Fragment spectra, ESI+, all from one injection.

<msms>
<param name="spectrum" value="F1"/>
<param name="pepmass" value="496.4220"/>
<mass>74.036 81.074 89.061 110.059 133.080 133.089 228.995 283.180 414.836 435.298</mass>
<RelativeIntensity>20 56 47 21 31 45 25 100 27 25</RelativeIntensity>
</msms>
Tentative composition C26H58NO7+. Eluted at 7.6 min.

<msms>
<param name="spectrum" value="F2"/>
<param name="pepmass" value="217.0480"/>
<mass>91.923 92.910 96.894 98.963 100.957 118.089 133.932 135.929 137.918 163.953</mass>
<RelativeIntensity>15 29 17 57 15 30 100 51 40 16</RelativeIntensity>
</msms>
Reads as inorganic or metal-containing ion. Eluted at 8.1 min.

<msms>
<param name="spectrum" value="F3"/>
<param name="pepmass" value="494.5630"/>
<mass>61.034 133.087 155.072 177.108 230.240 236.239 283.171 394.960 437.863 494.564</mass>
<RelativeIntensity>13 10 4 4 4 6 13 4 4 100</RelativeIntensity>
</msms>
No confident formula. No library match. Eluted at 8.3 min.

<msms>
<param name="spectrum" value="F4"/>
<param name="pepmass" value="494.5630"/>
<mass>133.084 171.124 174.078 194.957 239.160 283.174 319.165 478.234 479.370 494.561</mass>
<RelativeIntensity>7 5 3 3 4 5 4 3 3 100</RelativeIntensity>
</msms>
No confident formula. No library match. Eluted at 8.3 min.

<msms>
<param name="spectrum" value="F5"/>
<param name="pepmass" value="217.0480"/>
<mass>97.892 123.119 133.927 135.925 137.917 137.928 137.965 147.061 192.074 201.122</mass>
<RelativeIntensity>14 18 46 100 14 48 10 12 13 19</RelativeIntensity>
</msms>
Reads as inorganic or metal-containing ion. Eluted at 8.1 min.

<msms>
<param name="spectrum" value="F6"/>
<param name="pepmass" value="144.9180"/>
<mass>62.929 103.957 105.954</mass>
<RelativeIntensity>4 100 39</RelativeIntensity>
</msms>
Reads as inorganic or metal-containing ion. Eluted at 7.9 min.

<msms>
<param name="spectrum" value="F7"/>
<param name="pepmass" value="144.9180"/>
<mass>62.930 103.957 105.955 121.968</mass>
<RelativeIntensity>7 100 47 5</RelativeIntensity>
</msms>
Reads as inorganic or metal-containing ion. Eluted at 7.9 min.

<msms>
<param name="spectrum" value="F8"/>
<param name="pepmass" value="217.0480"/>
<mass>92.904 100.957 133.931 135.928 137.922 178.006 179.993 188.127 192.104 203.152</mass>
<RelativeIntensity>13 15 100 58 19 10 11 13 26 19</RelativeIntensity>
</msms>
Reads as inorganic or metal-containing ion. Eluted at 8.1 min.

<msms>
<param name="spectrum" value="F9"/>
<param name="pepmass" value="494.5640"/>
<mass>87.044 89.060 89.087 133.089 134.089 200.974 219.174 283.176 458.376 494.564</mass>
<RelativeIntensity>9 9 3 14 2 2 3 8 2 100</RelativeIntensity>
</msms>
No confident formula. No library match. Eluted at 7.8 min.

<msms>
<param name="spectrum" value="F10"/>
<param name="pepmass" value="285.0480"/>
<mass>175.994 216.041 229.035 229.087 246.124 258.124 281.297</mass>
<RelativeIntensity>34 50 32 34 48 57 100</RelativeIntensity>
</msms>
Tentative composition C10H13N4O2S2+. Eluted at 7.7 min.

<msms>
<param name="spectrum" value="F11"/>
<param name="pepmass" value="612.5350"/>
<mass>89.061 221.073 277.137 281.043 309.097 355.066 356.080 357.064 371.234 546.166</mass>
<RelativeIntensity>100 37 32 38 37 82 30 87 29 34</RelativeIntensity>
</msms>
No confident formula. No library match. Eluted at 8.0 min.

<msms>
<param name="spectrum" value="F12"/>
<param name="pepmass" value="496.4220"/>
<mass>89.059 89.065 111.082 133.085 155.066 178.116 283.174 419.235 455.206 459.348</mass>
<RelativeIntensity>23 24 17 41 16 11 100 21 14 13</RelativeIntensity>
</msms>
Tentative composition C26H58NO7+. Eluted at 7.6 min.

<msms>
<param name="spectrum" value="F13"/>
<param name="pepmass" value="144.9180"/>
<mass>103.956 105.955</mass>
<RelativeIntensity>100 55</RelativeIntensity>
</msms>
Reads as inorganic or metal-containing ion. Eluted at 7.9 min.

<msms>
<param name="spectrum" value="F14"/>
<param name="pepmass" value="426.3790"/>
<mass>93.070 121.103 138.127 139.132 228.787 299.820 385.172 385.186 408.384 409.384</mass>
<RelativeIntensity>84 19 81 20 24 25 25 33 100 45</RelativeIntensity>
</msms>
No confident formula. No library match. Eluted at 7.5 min.

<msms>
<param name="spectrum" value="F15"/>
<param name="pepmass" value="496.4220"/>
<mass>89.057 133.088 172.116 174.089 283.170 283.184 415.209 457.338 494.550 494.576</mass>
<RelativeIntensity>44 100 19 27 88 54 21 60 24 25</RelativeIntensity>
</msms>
Tentative composition C26H58NO7+. Eluted at 7.6 min.

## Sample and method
Acquired on: Xevo TQ MS
Run details: run type: blank
Data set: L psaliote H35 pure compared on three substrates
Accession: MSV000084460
